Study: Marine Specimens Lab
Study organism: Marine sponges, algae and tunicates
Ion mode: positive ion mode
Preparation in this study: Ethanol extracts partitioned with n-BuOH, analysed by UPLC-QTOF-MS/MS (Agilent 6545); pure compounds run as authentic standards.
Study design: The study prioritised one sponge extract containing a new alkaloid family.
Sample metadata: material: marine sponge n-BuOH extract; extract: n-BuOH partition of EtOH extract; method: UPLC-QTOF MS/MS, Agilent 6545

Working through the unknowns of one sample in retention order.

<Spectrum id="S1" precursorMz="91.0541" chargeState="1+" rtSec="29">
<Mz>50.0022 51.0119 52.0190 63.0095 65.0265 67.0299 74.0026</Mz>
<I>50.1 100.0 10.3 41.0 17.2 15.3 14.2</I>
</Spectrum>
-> Not annotated.

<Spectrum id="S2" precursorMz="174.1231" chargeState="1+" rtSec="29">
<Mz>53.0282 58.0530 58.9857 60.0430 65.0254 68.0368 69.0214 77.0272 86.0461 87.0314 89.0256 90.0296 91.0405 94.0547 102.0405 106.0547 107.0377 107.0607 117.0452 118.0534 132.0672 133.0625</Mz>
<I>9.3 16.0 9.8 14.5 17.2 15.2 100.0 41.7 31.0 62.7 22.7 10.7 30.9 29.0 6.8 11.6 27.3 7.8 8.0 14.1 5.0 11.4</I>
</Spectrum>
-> Likely formula C7H15N3O2 ([M+H]+, ion C7H16N3O2+). This scan alone may not settle the call. (p = 0.74).
Assigned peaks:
m/z 60.0430 C2H6NO+
m/z 107.0607 C6H7N2+ loss of CH9NO2

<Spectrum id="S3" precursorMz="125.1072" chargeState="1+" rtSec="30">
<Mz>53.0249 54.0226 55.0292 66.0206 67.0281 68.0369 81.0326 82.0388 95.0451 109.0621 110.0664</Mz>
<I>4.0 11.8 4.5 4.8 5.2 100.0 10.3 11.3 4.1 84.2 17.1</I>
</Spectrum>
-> Ion formula probably C7H13N2+. This scan alone may not settle the call. Much of the strong signal is not assigned to this ion.

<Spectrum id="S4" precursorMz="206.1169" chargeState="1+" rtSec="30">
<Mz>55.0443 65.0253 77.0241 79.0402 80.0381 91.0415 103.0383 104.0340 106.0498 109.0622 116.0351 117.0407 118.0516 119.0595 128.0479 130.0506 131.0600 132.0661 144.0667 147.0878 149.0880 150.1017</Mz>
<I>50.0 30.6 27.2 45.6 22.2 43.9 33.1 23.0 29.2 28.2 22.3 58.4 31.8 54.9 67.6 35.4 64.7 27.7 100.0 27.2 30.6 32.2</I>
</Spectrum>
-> Ion formula probably C12H16NO2+. Much of the strong signal is not assigned to this ion.

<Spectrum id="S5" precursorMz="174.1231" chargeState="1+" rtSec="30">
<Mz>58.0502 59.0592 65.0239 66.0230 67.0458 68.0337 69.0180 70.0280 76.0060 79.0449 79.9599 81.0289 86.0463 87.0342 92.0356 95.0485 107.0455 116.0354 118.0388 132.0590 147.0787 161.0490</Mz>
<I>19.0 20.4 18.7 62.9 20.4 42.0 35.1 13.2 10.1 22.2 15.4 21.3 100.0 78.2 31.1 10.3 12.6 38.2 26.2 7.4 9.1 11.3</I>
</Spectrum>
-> Ion formula probably C7H16N3O2+. This scan alone may not settle the call. Much of the strong signal is not assigned to this ion.

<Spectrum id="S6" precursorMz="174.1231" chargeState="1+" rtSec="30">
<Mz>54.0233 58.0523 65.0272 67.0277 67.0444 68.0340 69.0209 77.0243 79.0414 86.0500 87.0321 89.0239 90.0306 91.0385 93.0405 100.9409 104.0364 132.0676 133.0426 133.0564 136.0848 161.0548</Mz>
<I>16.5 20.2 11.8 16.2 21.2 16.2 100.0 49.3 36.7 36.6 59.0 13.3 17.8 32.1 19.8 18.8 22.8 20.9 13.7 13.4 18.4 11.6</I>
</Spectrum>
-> Ion formula probably C7H16N3O2+. This scan alone may not settle the call. Much of the strong signal is not assigned to this ion.

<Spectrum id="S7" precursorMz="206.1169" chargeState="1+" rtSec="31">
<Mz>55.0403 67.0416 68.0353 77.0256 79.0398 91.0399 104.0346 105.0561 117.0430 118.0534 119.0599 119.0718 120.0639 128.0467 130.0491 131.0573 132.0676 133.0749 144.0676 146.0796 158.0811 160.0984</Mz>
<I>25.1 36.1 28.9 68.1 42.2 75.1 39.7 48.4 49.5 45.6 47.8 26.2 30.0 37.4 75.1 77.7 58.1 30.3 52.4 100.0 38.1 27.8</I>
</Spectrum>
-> The ion is C12H16NO2+. This scan alone may not settle the call. Much of the strong signal is not assigned to this ion.

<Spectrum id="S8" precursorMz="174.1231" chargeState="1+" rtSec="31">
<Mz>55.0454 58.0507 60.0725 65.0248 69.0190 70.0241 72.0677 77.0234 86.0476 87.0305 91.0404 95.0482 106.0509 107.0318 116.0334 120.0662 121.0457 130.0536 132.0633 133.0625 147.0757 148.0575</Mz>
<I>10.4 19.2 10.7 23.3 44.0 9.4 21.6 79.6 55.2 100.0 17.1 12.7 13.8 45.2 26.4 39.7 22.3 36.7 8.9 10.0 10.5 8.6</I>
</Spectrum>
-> Ion formula probably C7H16N3O2+. This scan alone may not settle the call.

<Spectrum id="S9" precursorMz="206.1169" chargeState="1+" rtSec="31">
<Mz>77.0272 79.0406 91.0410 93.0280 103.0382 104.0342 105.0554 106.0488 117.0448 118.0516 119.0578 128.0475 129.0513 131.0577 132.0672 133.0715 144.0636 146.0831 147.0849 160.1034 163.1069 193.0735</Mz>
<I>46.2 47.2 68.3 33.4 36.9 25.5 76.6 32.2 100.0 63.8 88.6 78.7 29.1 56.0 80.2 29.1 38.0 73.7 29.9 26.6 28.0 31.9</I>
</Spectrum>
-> The ion is C12H16NO2+. This scan alone may not settle the call. Much of the strong signal is not assigned to this ion.

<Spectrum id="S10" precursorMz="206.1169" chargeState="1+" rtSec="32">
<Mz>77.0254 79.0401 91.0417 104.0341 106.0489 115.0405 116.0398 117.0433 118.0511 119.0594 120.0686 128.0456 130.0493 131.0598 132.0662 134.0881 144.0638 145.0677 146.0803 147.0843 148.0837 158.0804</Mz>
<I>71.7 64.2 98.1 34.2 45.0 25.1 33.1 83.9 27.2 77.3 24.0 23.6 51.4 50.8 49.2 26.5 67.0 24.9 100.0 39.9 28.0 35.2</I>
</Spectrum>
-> Ion formula probably C12H16NO2+. Much of the strong signal is not assigned to this ion.

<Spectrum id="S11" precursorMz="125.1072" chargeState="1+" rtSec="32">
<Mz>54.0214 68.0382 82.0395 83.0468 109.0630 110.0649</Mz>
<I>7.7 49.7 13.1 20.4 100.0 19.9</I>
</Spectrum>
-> Ion formula probably C7H13N2+. This scan alone may not settle the call. Much of the strong signal is not assigned to this ion.

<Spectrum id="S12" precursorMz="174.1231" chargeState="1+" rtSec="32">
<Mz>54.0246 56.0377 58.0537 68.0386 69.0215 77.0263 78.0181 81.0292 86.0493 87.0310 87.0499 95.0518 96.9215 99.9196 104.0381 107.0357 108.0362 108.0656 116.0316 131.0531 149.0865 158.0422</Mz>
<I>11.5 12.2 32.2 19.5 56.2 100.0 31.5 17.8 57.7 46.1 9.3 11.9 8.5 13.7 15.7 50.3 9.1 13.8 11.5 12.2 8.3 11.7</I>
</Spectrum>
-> Ion formula probably C7H16N3O2+. This scan alone may not settle the call. Much of the strong signal is not assigned to this ion.

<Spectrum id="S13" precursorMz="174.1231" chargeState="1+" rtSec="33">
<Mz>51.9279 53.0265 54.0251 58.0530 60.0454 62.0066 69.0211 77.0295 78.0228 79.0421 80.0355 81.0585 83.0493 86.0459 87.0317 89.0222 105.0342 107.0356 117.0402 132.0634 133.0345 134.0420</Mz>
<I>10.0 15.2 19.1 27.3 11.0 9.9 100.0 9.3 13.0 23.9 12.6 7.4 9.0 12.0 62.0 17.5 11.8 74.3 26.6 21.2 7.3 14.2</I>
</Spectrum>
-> Likely formula C7H15N3O2 ([M+H]+, ion C7H16N3O2+). This scan alone may not settle the call. (p = 0.79).
Possible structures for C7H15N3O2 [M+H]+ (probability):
4-[[amino(dimethylamino)methylidene]amino]butanoic acid, CN(C)C(N)=NCCCC(=O)O: 0.07
CN=C(NC)NCCCC(=O)O (in silico): 0.06
not listed: 0.87
Assigned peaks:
m/z 60.0454 C2H6NO+
m/z 83.0493 C5H7O+ loss of C2H9N3O

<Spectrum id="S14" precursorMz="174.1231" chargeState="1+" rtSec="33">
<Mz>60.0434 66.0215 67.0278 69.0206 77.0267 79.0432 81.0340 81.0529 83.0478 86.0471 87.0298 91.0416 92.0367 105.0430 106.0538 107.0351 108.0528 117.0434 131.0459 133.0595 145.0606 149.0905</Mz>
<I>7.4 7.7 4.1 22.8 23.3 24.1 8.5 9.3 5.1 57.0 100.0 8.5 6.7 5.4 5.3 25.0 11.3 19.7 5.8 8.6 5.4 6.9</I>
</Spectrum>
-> Ion formula probably C7H16N3O2+. This scan alone may not settle the call. Much of the strong signal is not assigned to this ion.

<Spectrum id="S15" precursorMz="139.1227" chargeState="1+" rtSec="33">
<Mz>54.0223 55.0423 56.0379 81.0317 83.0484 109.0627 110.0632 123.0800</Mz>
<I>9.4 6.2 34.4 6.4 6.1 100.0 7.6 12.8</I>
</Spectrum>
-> Ion formula probably C8H15N2+. Much of the strong signal is not assigned to this ion.

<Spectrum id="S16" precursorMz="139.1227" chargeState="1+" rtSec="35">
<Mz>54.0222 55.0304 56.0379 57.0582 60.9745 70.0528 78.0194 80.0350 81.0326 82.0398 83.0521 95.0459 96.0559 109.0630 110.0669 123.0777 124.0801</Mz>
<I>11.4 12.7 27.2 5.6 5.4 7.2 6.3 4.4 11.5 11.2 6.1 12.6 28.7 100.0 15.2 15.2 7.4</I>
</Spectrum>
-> Ion formula probably C8H15N2+. Much of the strong signal is not assigned to this ion.

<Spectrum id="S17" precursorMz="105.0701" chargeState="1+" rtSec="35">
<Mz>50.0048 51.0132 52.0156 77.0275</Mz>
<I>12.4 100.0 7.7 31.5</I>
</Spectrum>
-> Ion formula probably C8H9+. Much of the strong signal is not assigned to this ion.

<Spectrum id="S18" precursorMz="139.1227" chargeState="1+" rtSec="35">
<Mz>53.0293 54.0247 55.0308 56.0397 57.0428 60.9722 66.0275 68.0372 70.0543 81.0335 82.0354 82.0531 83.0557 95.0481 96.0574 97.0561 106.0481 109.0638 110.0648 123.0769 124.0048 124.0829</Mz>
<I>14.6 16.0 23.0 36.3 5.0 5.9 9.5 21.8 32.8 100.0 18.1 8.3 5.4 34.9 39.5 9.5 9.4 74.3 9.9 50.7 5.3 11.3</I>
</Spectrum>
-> Ion formula probably C8H15N2+. Much of the strong signal is not assigned to this ion.

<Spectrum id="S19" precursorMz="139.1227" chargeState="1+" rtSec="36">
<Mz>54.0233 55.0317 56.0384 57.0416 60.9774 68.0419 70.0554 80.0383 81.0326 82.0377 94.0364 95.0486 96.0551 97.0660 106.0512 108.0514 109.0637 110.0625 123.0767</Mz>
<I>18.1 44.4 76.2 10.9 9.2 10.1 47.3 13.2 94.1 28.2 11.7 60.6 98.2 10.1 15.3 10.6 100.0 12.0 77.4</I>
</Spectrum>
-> Ion formula probably C8H15N2+. Much of the strong signal is not assigned to this ion.

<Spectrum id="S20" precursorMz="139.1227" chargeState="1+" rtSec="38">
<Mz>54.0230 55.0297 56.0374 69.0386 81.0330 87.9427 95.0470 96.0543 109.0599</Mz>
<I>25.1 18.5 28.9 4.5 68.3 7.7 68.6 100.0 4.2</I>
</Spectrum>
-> Ion formula probably C8H15N2+. This scan alone may not settle the call. Much of the strong signal is not assigned to this ion.

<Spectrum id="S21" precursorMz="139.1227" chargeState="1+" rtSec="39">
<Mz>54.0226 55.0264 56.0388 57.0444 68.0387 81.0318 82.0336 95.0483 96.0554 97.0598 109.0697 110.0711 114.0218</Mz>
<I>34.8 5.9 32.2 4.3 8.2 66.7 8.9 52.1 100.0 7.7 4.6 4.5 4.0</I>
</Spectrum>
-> Ion formula probably C8H15N2+. This scan alone may not settle the call. Much of the strong signal is not assigned to this ion.

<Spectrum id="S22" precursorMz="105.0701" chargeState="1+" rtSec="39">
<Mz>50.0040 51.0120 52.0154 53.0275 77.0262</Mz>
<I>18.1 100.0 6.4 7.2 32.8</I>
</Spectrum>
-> Ion formula probably C8H9+. Much of the strong signal is not assigned to this ion.
